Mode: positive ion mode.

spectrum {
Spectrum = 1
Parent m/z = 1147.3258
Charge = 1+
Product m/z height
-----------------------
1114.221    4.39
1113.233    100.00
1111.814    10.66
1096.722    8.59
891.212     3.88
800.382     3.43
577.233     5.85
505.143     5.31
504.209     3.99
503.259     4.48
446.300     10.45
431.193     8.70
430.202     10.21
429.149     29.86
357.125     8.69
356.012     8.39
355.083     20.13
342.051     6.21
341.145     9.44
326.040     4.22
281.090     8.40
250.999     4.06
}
Best ion formula, uncertain: C54H60NaO26+. Much of the strong signal is not assigned to this ion. RT 59.0 min.

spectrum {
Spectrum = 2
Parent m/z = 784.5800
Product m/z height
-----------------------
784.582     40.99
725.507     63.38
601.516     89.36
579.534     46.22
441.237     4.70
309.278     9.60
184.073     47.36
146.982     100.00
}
Best ion formula, uncertain: C42H84NNaO8P+. RT 59.1 min.
Assigned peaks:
  784.582: C42H84NNaO8P+ precursor
  725.507: C39H75NaO8P+ (loss of C3H9N)
  601.516: C37H70NaO4+ (loss of C5H14NO4P)
  441.237: C21H39NaO6P+
  309.278: C20H37O2+
  146.982: C2H5NaO4P+

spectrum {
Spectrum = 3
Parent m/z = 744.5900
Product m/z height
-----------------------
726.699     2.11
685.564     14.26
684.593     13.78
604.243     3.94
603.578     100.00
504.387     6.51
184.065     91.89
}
Best ion formula, uncertain: C42H83NO7P+. RT 59.2 min.

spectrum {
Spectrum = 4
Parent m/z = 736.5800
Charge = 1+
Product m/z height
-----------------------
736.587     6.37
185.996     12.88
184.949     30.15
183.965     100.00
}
Best ion formula, uncertain: C40H83NO8P+. This scan alone may not settle the call. RT 59.2 min.

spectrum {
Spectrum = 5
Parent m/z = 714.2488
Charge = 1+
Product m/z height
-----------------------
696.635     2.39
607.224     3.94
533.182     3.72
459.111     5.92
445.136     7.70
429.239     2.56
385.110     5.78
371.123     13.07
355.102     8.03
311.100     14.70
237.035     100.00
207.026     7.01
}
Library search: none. Tentative formulas, best first: C34H40N3O14+ (85% of fragment height). RT 59.2 min.

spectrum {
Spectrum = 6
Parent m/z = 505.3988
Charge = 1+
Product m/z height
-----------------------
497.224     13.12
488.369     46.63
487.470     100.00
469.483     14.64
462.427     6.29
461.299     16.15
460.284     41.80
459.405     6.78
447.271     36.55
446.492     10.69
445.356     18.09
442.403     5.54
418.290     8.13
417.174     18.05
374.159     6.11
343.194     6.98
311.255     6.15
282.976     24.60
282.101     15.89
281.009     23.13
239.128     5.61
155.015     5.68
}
Best ion formula, uncertain: C30H53N2O4+. This scan alone may not settle the call. Much of the strong signal is not assigned to this ion. RT 59.4 min.

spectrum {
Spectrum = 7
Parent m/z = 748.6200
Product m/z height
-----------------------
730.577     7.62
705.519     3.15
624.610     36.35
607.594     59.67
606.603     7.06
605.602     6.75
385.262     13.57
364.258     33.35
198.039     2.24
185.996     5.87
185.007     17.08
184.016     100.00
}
Probably PE O-37:0, C42H86NO7P, as [M+H]+. RT 59.4 min.
Assigned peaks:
  184.016: C7H7NO3P+

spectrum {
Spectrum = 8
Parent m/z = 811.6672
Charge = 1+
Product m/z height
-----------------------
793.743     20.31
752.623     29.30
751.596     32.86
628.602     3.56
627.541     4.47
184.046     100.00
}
Best ion formula, uncertain: C47H92N2O6P+. Another ion of the same compound would help confirm this. Much of the strong signal is not assigned to this ion. RT 59.4 min.

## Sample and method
Organism or sample type: Mus musculus
Instrument: LTQ Orbitrap Velos
Sample metadata: time: 2 days; material: lung; method: lipidomics LC-MS/MS positive mode, LTQ Orbitrap Velos
Dataset: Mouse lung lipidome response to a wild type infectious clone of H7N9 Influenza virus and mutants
